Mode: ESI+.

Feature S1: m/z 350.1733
• 72.0819 → 11
• 74.0607 → 11 C3H8NO+
• 86.0973 → 6 C5H12N+
• 101.0704 → 13 C4H9N2O+
• 108.0455 → 5
• 116.0711 → 5 C5H10NO2+
• 128.1067 → 12 C7H14NO+
• 129.1003 → 9
• 132.1003 → 8
• 133.0310 → 6 C5H9O2S+
• 136.0741 → 5
• 143.1198 → 5
• 150.0566 → 6
• 171.1124 → 8 C8H15N2O2+
• 173.1274 → 100 C8H17N2O2+
• 174.1317 → 6
• 189.1197 → 5
• 201.1233 → 25 C9H17N2O3+
• 231.1311 → 5
• 249.1262 → 5 C10H21N2O3S+
• 293.0815 → 6
• 309.0493 → 4
What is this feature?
Tentatively Thr-Val-Met, CSCCC(NC(=O)C(NC(=O)C(N)C(C)O)C(C)C)C(=O)O or a related isomer (C14H27N3O5S, [M+H]+). RT 1.2 min.
Candidates for C14H27N3O5S [M+H]+, with the chance of each: Thr-Val-Met, CSCCC(NC(=O)C(NC(=O)C(N)C(C)O)C(C)C)C(=O)O, p=50%; not listed, p=50%

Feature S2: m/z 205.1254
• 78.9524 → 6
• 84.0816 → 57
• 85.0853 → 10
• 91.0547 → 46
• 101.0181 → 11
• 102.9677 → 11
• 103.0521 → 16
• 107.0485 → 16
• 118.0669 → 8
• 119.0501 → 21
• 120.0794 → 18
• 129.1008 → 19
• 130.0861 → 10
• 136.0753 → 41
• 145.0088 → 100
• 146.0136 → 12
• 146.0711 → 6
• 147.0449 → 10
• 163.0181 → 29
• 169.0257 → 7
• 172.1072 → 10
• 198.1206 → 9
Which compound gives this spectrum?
Unassigned. RT 1.8 min.

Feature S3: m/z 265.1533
• 70.0656 → 6 C4H8N+
• 72.0815 → 13 C4H10N+
• 84.0814 → 5 C5H10N+
• 103.0542 → 9 C8H7+
• 112.0758 → 6 C6H10NO+
• 116.0705 → 4 C5H10NO2+
• 120.0804 → 100 C8H10N+
• 121.0835 → 7
• 145.0074 → 11
• 158.0914 → 3
• 166.0849 → 7 C9H12NO2+ (C5H9NO lost)
• 175.1186 → 6
What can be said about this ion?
C14H21N2O3+; most likely C14H20N2O3 as [M+H]+. No structure assigned. Class: Carboxylic acids and derivatives. RT 2.0 min.
Candidates for C14H20N2O3 [M+H]+, with the chance of each: Valylphenylalanine, CC(C)C(N)C(=O)NC(Cc1ccccc1)C(=O)O, p=10%; not listed, p=90%

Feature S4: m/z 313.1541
• 103.0534 → 13 C8H7+
• 120.0802 → 100 C8H10N+
• 121.0848 → 10
• 166.0855 → 5 C9H12NO2+
Best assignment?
Likely Phe-Phe, NC(Cc1ccccc1)C(=O)NC(Cc1ccccc1)C(=O)O or a close isomer (C18H20N2O3, [M+H]+). RT 2.9 min.
Candidates for C18H20N2O3 [M+H]+, with the chance of each: Phe-Phe, NC(Cc1ccccc1)C(=O)NC(Cc1ccccc1)C(=O)O, p=86%; not listed, p=14%

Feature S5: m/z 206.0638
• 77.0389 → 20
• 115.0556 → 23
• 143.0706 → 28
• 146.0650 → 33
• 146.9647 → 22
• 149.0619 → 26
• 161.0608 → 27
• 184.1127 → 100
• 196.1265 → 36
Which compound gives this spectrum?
Low-mass fragments fit 77.0389 C6H5+. RT 5.6 min.

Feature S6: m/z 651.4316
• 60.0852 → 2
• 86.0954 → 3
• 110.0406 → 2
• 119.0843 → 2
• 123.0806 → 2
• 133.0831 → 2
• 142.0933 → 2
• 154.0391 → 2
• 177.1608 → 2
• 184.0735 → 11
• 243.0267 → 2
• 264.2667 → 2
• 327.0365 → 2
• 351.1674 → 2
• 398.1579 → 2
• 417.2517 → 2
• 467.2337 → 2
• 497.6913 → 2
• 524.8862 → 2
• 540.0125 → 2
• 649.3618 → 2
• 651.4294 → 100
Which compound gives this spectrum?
Low-mass fragments fit 123.0806 C8H11O+, 86.0954 C5H12N+. RT 6.1 min.

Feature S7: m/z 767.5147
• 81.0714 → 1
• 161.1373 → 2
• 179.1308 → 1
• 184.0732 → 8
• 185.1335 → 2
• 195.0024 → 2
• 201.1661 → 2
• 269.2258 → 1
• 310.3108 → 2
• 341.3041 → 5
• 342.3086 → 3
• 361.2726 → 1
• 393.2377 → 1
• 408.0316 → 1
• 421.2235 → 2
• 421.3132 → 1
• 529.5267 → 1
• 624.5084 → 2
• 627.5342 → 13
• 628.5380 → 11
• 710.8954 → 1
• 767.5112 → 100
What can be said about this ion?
Unknown. RT 6.8 min.

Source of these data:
Instrument: impact
Study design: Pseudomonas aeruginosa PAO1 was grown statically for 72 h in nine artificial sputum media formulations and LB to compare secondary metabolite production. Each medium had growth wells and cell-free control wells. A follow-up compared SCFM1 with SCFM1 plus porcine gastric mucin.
Run details: time: 72 h; run type: medium control; setting: static 24-well plate, 37 C; medium: Cordwell artificial sputum medium
Title: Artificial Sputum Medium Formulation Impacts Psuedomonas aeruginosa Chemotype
Keywords: artificial sputum medium, ASM, Biofilm
